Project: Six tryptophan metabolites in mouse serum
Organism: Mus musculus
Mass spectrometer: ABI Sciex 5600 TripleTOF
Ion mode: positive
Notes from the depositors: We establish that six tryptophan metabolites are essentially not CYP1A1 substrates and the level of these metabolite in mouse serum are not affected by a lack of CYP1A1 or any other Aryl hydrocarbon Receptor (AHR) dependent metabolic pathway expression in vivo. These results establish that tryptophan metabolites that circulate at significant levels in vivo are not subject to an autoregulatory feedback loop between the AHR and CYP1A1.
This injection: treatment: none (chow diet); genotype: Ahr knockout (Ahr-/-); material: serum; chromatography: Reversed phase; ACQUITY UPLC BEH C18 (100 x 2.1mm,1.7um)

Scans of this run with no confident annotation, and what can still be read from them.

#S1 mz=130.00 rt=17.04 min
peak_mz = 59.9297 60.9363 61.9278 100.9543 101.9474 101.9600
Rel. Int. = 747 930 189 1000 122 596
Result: Reads as inorganic or metal-containing ion.

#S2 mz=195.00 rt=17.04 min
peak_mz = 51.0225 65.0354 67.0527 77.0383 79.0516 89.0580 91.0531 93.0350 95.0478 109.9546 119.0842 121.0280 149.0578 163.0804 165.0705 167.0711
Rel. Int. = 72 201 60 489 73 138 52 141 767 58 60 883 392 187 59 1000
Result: By mass alone: 121.0280 C7H5O2+.

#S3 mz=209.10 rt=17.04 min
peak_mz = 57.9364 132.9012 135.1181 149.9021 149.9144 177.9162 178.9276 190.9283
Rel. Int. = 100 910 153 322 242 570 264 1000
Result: Reads as inorganic or metal-containing ion.

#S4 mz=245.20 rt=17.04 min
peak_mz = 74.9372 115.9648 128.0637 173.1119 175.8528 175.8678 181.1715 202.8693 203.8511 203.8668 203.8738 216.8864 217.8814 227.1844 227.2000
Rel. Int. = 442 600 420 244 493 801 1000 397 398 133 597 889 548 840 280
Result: Reads as inorganic or metal-containing ion. This scan alone may not settle the call.

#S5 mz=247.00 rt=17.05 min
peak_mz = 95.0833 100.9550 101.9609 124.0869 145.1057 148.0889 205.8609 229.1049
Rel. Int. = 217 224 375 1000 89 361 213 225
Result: Reads as inorganic or metal-containing ion. This scan alone may not settle the call.

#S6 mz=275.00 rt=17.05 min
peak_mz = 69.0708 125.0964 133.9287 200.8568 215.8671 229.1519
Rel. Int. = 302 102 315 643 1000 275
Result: Reads as inorganic or metal-containing ion.

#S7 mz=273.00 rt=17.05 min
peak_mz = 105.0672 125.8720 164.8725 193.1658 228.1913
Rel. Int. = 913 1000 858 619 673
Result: Reads as inorganic or metal-containing ion. This scan alone may not settle the call.

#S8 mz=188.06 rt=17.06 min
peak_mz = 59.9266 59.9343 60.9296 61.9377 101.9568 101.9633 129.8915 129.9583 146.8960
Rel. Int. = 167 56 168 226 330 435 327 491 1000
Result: Reads as inorganic or metal-containing ion.

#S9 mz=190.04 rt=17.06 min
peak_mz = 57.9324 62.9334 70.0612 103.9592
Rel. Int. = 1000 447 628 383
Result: Reads as inorganic or metal-containing ion. This scan alone may not settle the call.

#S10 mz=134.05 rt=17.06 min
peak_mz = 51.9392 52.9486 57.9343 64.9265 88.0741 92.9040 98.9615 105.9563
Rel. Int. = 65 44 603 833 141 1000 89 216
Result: Reads as inorganic or metal-containing ion.

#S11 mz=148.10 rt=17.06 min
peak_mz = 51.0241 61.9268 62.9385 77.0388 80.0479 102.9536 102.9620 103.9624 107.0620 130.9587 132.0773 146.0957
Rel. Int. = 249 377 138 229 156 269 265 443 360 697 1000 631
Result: Reads as inorganic or metal-containing ion. This scan alone may not settle the call.

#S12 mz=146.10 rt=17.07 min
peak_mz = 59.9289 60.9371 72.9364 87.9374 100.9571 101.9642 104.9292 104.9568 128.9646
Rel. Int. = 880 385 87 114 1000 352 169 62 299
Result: Reads as inorganic or metal-containing ion.

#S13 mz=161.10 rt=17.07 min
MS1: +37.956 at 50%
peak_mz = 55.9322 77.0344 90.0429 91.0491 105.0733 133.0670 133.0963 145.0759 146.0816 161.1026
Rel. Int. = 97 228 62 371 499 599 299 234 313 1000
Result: No annotation.

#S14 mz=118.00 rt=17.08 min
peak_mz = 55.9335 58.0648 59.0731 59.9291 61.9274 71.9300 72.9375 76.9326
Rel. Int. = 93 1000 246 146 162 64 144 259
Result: Reads as inorganic or metal-containing ion. This scan alone may not settle the call.

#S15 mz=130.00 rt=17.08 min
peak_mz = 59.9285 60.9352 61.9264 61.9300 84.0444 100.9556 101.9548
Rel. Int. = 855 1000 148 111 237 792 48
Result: Reads as inorganic or metal-containing ion.

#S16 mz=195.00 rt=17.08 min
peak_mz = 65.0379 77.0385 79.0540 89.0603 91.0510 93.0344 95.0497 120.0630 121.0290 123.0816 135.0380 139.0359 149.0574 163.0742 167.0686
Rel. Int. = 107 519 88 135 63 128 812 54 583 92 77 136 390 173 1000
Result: No annotation.
